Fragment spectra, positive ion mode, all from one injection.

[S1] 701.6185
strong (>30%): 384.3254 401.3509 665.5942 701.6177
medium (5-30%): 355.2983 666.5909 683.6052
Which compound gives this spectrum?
Tentatively CCCCCCC(O)CCCCCCCCCCC(=O)NCc1cccc(CNC(=O)CCCCCCCCCCC(O)CCCCCC)c1 or a related isomer (C44H80N2O4, [M+H]+). Likely class: Fatty Acyls. Estimated probability 0.55. It comes off at 10.6 min.
Candidates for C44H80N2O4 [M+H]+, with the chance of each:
- CCCCCCC(O)CCCCCCCCCCC(=O)NCc1cccc(CNC(=O)CCCCCCCCCCC(O)CCCCCC)c1, p=55%
- CCCCCCC(O)CCCCCCCCCCC(=O)NCc1ccc(CNC(=O)CCCCCCCCCCC(O)CCCCCC)cc1, p=5%
- other, p=40%
Peaks:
- 701.6177 = precursor
- 683.6052 = C44H79N2O3+
- 665.5942 = C44H77N2O2+
- 401.3509 = C26H45N2O+
- 384.3254 = C26H42NO+

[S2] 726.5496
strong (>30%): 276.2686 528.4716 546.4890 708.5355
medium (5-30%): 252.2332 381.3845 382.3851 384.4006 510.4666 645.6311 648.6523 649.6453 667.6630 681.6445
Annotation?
Probably HexCer 35:3;O3, C41H75NO9, as [M+H]+. Estimated probability 0.83. It comes off at 10.5 min.
Peaks:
- 708.5355 = C41H74NO8+
- 546.4890 = C35H64NO3+
- 276.2686 = C19H34N+
- 252.2332 = C16H30NO+

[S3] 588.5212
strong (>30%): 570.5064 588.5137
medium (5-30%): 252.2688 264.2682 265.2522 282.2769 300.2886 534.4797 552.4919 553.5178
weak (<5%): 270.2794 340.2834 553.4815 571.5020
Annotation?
A weak lead: Cer 34:0;O5, C34H69NO6, [M+H]+. Estimated probability 0.53. It comes off at 10.5 min.
Peaks:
- 588.5137 = precursor
- 570.5064 = C34H68NO5+
- 300.2886 = C18H38NO2+
- 282.2769 = C18H36NO+
- 270.2794 = C17H36NO+
- 265.2522 = C18H33O+
- 264.2682 = C18H34N+
- 252.2688 = C17H34N+

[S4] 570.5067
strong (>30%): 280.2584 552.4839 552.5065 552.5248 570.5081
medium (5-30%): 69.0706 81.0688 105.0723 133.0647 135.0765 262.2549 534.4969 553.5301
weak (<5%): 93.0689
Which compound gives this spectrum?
Ion formula probably C34H68NO5+. This scan alone may not settle the call. Some main peaks are unassigned, so the spectrum may be mixed. It comes off at 10.5 min.

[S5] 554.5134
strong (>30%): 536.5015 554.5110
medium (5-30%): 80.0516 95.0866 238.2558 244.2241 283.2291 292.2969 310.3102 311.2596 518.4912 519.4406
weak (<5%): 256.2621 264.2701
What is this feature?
Probably Cer 34:1;O3, C34H67NO4, as [M+H]+. Estimated probability 0.73. It comes off at 10.5 min.
Peaks:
- 554.5110 = precursor
- 536.5015 = C34H66NO3+
- 518.4912 = C34H64NO2+
- 311.2596 = C19H35O3+
- 310.3102 = C20H40NO+
- 264.2701 = C18H34N+
- 95.0866 = C7H11+

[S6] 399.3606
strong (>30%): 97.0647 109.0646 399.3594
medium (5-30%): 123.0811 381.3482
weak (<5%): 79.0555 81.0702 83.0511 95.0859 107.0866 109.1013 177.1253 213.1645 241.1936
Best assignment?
[M+H]+ of C28H46O; best candidate, uncertain: campest-4-en-3-one, CC(C)C(C)CCC(C)C1CCC2C3CCC4=CC(=O)CCC4(C)C3CCC12C. Likely class: Steroids and steroid derivatives. Estimated probability 0.69. It comes off at 10.6 min.
Candidates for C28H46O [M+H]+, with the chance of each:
- campest-4-en-3-one, CC(C)C(C)CCC(C)C1CCC2C3CCC4=CC(=O)CCC4(C)C3CCC12C, p=69%
- CCC(C)CCCC(C)C1CCC2C3CCC4=CC(=O)CCC4(C)C3CCC12C, p=3%
- other, p=28%
Peaks:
- 399.3594 = precursor
- 381.3482 = C28H45+
- 241.1936 = C18H25+
- 213.1645 = C16H21+
- 123.0811 = C8H11O+
- 109.1013 = C8H13+
- 109.0646 = C7H9O+
- 107.0866 = C8H11+
- 97.0647 = C6H9O+
- 95.0859 = C7H11+
- 81.0702 = C6H9+
- 79.0555 = C6H7+

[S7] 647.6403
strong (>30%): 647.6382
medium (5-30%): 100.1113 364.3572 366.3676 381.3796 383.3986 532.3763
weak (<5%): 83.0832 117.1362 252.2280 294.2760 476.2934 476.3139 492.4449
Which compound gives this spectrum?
Ion formula probably C42H83N2O2+. This ion alone may not settle the call. Estimated probability 0.60. It comes off at 10.5 min.
Peaks:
- 647.6382 = precursor
- 383.3986 = C24H51N2O+
- 364.3572 = C24H46NO+
- 100.1113 = C6H14N+

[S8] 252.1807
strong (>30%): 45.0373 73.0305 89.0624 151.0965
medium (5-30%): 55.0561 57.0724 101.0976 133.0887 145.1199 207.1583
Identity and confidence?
The ion is C11H26NO5+. This ion alone may not settle the call. Some main peaks are unassigned, so the spectrum may be mixed. It comes off at 10.6 min.

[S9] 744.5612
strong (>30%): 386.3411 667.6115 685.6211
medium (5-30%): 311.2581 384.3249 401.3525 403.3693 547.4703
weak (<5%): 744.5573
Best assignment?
Ion formula probably C41H78NO10+. This ion alone may not settle the call. It comes off at 10.5 min.

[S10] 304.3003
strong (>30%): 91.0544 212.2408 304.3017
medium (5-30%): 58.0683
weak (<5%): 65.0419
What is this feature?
The ion is C21H38N+. Likely class: Benzene and substituted derivatives. This scan alone may not settle the call. Estimated probability 0.98. It comes off at 10.6 min.
Peaks:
- 304.3017 = precursor
- 91.0544 = C7H7+

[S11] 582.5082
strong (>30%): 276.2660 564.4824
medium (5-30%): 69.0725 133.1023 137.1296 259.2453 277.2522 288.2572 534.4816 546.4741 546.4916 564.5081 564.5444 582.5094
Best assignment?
Ion formula probably C35H68NO5+. This scan alone may not settle the call. It comes off at 10.6 min.

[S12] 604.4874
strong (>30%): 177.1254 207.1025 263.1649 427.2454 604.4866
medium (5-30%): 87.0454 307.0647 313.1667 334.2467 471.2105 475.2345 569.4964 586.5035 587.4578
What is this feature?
Ion formula probably C35H67NNaO5+. This ion alone may not settle the call. Estimated probability 0.70. It comes off at 10.5 min.
Peaks:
- 604.4866 = precursor
- 263.1649 = C16H23O3+
- 207.1025 = C12H15O3+
- 177.1254 = C10H18NaO+
- 87.0454 = C4H7O2+

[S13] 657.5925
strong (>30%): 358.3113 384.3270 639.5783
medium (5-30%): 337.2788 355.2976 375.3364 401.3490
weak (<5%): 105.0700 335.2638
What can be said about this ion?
Likely formula C42H76N2O3 ([M+H]+, ion C42H77N2O3+). Likely class: Fatty Acyls. Estimated probability 0.85. It comes off at 10.6 min.
Peaks:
- 639.5783 = C42H75N2O2+
- 401.3490 = C26H45N2O+
- 384.3270 = C26H42NO+
- 375.3364 = C24H43N2O+
- 358.3113 = C24H40NO+
- 105.0700 = C8H9+

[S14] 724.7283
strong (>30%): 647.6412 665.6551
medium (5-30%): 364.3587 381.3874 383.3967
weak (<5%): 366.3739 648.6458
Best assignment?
Losses from the precursor: C3H9N to 665.6551. Ranked ion formulas (unconfirmed): C50H94NO+ (40% of fragment height). It comes off at 10.5 min.

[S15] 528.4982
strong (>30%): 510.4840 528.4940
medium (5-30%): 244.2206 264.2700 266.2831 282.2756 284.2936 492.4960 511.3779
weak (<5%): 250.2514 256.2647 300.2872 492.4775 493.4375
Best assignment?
Likely formula C32H65NO4 ([M+H]+, ion C32H66NO4+). This scan alone may not settle the call. Estimated probability 0.90. It comes off at 10.5 min.
Peaks:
- 528.4940 = precursor
- 510.4840 = C32H64NO3+
- 492.4775 = C32H62NO2+
- 300.2872 = C18H38NO2+
- 284.2936 = C18H38NO+
- 266.2831 = C18H36N+
- 264.2700 = C18H34N+
- 250.2514 = C17H32N+

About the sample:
Source given for the study: unidentified soil organisms
Mass spectrometer: TripleTOF 5600
Material: soil
Method: positive mode, TripleTOF 5600
Project: Nitrogen deposition soil samples
